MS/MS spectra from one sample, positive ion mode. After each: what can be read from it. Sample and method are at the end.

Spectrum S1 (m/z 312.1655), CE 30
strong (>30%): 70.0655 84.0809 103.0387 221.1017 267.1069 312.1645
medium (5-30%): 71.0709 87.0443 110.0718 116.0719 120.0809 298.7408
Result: Ion formula probably C12H26NO8+. This spectrum alone may not be enough to confirm it. Confidence 0.81. RT 4.6 min.
Fragment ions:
  312.1645 = precursor
  267.1069 = C10H19O8+ (loss of C2H7N)
  221.1017 = C9H17O6+ (loss of C3H9NO2)
  103.0387 = C4H7O3+
  87.0443 = C4H7O2+

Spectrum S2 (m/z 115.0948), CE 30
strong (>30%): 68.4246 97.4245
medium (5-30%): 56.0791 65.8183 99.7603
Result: Ion formula probably C6H12NO+. What was isolated is the M+1 isotope of that ion. RT 4.6 min.

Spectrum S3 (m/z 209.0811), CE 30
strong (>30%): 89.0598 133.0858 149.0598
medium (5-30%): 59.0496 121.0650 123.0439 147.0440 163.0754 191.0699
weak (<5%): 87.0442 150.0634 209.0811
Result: Likely formula C11H12O4 ([M+H]+, ion C11H13O4+). Confidence 0.84. The spectrum may be mixed. RT 4.7 min.
Fragment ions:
  209.0811 = precursor
  191.0699 = C11H11O3+ (loss of H2O)
  163.0754 = C10H11O2+ (loss of CH2O2)
  149.0598 = C9H9O2+ (loss of C2H4O2)
  147.0440 = C9H7O2+ (loss of C2H6O2)
  123.0439 = C7H7O2+ (loss of C4H6O2)
  121.0650 = C8H9O+ (loss of C3H4O3)
  89.0598 = C4H9O2+
  87.0442 = C4H7O2+
  59.0496 = C3H7O+

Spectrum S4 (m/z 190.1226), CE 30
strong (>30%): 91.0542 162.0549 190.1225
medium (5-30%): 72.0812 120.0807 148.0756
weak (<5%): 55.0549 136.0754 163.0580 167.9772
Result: Ion formula probably C12H16NO+. Confidence 0.77. The spectrum may be mixed. RT 4.8 min.
Fragment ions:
  190.1225 = precursor
  148.0756 = C9H10NO+ (loss of C3H6)
  136.0754 = C8H10NO+ (loss of C4H6)
  120.0807 = C8H10N+ (loss of C4H6O)
  91.0542 = C7H7+ (loss of C5H9NO)
  72.0812 = C4H10N+
  55.0549 = C4H7+

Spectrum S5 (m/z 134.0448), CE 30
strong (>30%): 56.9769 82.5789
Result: Composition C4H8NO4+; not identified further. May be an in-source fragment. Much of the strong signal is not assigned to this ion. RT 4.8 min.

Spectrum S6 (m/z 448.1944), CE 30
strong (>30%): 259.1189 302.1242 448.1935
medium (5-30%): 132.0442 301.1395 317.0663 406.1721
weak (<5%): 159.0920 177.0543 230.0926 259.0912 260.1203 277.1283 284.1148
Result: Tentatively NC1=NC2NCC(CNc3ccc(C(=O)NC(CCC(=O)O)C(=O)O)cc3)NC2C(=O)N1 (C19H25N7O6, [M+H]+). Likely class: Carboxylic acids and derivatives. Confidence 0.57. RT 4.8 min.
Fragment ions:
  448.1935 = precursor
  406.1721 = C18H24N5O6+ (loss of CH2N2)
  302.1242 = C14H16N5O3+
  301.1395 = C13H21N2O6+
  284.1148 = C14H14N5O2+
  259.1189 = C13H15N4O2+
  230.0926 = C12H12N3O2+
  177.0543 = C10H9O3+
  159.0920 = C10H11N2+
  132.0442 = C8H6NO+
Possible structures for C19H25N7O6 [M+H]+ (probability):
  NC1=NC2NCC(CNc3ccc(C(=O)NC(CCC(=O)O)C(=O)O)cc3)NC2C(=O)N1 57%
  none of these 43%

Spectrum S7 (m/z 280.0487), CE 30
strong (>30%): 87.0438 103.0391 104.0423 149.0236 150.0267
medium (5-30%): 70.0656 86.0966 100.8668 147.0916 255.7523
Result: By mass alone: 147.0916 C9H11N2+, 103.0391 C4H7O3+, 87.0438 C4H7O2+, 86.0966 C5H12N+, 70.0656 C4H8N+. Formula: undetermined. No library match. RT 4.9 min.

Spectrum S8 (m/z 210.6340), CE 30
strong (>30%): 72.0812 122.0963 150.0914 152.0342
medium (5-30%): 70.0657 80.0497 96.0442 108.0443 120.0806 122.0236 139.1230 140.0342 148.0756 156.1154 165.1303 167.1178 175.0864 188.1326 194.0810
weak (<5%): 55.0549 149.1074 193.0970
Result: Formula: undetermined. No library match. The spectrum may be mixed. RT 4.9 min.

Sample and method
MS platform: Thermo Scientific Q Exactive Plus
MassIVE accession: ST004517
